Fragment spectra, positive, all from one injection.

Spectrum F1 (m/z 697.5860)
≤ 25 %: [95.0852; 109.1010; 121.1010; 123.1166; 135.1167; 147.1168 [C11H15+]; 149.1325; 161.1324 [C12H17+]; 175.1479; 189.1635; 201.1635; 203.1791; 215.1793; 243.2109; 257.2258; 259.2421; 311.2950; 330.2482; 369.3511 [C27H45+]; 370.3543]
> 25 %: [329.2448 [C20H34NaO2+]; 697.5885 [precursor]]
ID: Likely formula C47H78O2 ([M+Na]+, ion C47H78NaO2+). Estimated probability 0.94. Eluted at 1723 s.

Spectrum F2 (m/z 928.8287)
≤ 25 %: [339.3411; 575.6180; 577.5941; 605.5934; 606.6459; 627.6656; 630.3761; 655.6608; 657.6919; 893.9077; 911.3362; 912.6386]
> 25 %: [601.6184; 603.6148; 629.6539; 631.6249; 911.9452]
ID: Ion formula C59H110NO6+; adduct and structure open. This scan alone may not settle the call. Eluted at 1699 s.

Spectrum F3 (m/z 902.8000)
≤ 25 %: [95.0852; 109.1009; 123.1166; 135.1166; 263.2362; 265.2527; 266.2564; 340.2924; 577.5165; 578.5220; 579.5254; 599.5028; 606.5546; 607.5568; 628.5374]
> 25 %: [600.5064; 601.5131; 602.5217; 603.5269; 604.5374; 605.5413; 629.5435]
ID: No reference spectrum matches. No confident formula. Fragments with one fitting formula: 135.1166 C10H15+, 123.1166 C9H15+, 109.1009 C8H13+, 95.0852 C7H11+. Eluted at 1675 s.

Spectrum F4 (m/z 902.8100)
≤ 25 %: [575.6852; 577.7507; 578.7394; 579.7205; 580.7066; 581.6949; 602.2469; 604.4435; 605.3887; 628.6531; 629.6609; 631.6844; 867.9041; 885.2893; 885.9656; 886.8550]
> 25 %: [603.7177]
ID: Ion formula probably C57H108NO6+. This scan alone may not settle the call. Eluted at 1687 s.

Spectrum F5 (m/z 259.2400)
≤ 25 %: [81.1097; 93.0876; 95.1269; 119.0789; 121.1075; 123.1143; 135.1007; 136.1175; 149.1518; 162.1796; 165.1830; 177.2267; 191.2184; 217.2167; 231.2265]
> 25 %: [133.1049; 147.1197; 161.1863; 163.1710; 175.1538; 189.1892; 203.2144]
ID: Ion formula C19H31+; adduct and structure open. This scan alone may not settle the call. Much of the strong signal is not assigned to this ion. Eluted at 1717 s.

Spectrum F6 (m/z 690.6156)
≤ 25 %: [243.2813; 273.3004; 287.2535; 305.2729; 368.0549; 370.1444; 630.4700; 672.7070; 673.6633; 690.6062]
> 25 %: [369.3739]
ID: Ion formula probably C47H80NO2+. This scan alone may not settle the call. Eluted at 1695 s.

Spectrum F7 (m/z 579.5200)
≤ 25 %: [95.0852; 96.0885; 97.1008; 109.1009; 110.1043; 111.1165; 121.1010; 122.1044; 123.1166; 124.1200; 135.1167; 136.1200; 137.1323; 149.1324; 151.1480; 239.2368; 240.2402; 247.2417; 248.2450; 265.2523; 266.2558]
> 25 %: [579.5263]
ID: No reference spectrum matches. No confident formula. Fragments with one fitting formula: 151.1480 C11H19+, 149.1324 C11H17+, 137.1323 C10H17+, 135.1167 C10H15+, 123.1166 C9H15+, 121.1010 C9H13+, 111.1165 C8H15+, 109.1009 C8H13+, 97.1008 C7H13+, 95.0852 C7H11+. Eluted at 1697 s.

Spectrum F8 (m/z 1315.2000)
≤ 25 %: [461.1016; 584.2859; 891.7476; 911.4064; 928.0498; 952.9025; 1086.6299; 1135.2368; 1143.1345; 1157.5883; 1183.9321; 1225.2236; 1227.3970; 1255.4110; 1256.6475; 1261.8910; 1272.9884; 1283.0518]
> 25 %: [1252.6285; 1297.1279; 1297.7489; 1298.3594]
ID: Ion formula C90H156NO4+; adduct and structure open. This ion alone may not settle the call. Eluted at 1715 s.

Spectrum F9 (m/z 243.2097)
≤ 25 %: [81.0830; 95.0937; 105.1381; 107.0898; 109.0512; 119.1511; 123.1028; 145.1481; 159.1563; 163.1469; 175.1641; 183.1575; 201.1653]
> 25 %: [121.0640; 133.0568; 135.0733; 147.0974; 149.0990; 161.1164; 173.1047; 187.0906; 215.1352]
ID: Ion formula C18H27+; adduct and structure open. This scan alone may not settle the call. Much of the strong signal is not assigned to this ion. Eluted at 1714 s.

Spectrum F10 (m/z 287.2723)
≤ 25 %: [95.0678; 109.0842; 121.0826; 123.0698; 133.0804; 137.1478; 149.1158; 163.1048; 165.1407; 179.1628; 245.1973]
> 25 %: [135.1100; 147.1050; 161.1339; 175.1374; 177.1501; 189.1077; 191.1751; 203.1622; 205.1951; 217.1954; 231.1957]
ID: Ion formula C21H35+; adduct and structure open. This scan alone may not settle the call. Much of the strong signal is not assigned to this ion. Eluted at 1717 s.

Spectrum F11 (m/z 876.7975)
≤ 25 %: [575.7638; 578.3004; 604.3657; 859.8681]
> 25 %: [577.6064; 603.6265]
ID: Ion formula C55H106NO6+; adduct and structure open. This scan alone may not settle the call. Much of the strong signal is not assigned to this ion. Eluted at 1694 s.

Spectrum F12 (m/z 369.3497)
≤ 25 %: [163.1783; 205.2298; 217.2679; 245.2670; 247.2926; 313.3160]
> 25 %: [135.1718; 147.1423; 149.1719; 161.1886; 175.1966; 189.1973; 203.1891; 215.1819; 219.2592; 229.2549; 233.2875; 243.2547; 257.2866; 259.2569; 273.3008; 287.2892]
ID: Ion formula C27H45+; adduct and structure open. This scan alone may not settle the call. Much of the strong signal is not assigned to this ion. Eluted at 1693 s.

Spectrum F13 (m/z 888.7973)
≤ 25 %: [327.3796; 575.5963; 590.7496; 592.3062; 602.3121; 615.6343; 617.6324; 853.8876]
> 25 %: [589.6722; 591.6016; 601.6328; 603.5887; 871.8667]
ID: Ion formula probably C56H106NO6+. Eluted at 1674 s.

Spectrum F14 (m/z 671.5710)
≤ 25 %: [95.0850; 109.1008; 111.1163; 121.1010; 123.1167; 135.1166; 147.1167 [C11H15+]; 149.1322; 161.1322 [C12H17+]; 175.1479; 189.1637; 201.1633; 203.1790; 215.1793; 219.2104; 243.2098; 259.2416; 304.2323; 369.3509 [C27H45+]; 370.3541]
> 25 %: [303.2290 [C18H32NaO2+]; 671.5731 [precursor]]
ID: A weak lead: CE 18:2, C45H76O2, [M+Na]+. Estimated probability 0.57. Eluted at 1721 s.

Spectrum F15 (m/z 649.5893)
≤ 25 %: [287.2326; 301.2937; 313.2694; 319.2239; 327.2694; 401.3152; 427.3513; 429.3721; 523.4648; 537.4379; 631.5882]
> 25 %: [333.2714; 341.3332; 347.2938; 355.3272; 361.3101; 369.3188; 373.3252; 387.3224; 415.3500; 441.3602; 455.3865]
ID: Ion formula probably C45H77O2+. This scan alone may not settle the call. Eluted at 1719 s.

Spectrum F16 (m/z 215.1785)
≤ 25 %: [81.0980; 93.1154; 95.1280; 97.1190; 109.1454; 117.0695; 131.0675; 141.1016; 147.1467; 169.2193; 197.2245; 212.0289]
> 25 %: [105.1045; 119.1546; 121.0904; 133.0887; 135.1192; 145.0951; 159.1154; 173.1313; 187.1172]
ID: Ion formula probably C16H23+. This spectrum alone may not be enough to confirm it. Much of the strong signal is not assigned to this ion. Eluted at 1719 s.

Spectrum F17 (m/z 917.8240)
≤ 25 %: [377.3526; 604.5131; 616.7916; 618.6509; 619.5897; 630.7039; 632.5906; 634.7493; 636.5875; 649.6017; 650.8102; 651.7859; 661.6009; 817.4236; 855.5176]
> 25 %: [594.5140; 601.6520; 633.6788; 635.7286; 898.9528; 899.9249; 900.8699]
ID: Ion formula probably C57H109N2O6+. This ion alone may not settle the call. Eluted at 1692 s.

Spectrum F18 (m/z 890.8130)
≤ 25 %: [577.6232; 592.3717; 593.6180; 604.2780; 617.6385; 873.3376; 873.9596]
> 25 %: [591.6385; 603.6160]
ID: Ion formula probably C56H108NO6+. This scan alone may not settle the call. Eluted at 1703 s.

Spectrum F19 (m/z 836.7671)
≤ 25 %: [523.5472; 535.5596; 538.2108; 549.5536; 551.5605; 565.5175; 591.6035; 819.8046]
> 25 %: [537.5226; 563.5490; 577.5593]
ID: Ion formula probably C52H102NO6+. Eluted at 1678 s.

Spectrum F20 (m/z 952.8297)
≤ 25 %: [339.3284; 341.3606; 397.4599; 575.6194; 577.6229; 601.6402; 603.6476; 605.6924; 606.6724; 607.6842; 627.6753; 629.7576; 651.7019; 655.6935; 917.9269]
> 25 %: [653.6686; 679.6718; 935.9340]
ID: Ion formula C61H110NO6+; adduct and structure open. This scan alone may not settle the call. Eluted at 1680 s.

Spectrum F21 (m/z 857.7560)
≤ 25 %: [95.0851 [C7H11+]; 97.1007 [C7H13+]; 109.1009 [C8H13+]; 111.1165 [C8H15+]; 121.1010 [C9H13+]; 123.1166 [C9H15+]; 133.1012 [C10H13+]; 135.1165 [C10H15+]; 137.1324 [C10H17+]; 151.1476 [C11H19+]; 239.2370 [C16H31O+]; 263.2366 [C18H31O+]; 277.2522 [C19H33O+]; 313.2733 [C19H37O3+]; 509.4711 [C36H61O+]; 617.5132 [C39H69O5+]; 619.5284 [C39H71O5+]; 839.7488 [C55H99O5+ loss of H2O]]
> 25 %: [527.4819 [C36H63O2+]; 545.4921 [C36H65O3+]; 601.5179 [C39H69O4+]; 857.7570 [precursor]]
ID: Likely formula C55H100O6 ([M+H]+, ion C55H101O6+). Estimated probability 0.75. Eluted at 1668 s.

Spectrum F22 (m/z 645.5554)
≤ 25 %: [95.0852 [C7H11+]; 109.1009 [C8H13+]; 111.1165; 121.1010 [C9H13+]; 123.1165; 133.1007; 135.1166 [C10H15+]; 147.1167 [C11H15+]; 149.1321 [C11H17+]; 161.1323 [C12H17+]; 175.1478 [C13H19+]; 189.1639; 203.1793; 215.1791 [C16H23+]; 233.2268; 243.2107 [C18H27+]; 257.2262; 259.2417; 287.2725]
> 25 %: [277.2134 [C16H30NaO2+]; 369.3510 [C27H45+]; 645.5573 [precursor]]
ID: A weak lead: CE 16:1, C43H74O2, [M+Na]+. Estimated probability 0.61. Eluted at 1710 s.

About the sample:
Sample origin: Homo sapiens
Acquired on: LTQ Velos ETD
Study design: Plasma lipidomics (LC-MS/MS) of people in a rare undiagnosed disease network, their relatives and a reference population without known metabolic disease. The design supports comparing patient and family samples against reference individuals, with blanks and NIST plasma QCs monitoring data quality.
Method: LC-MS/MS lipidomics positive mode
Clinical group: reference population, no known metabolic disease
Material: blood plasma
Study: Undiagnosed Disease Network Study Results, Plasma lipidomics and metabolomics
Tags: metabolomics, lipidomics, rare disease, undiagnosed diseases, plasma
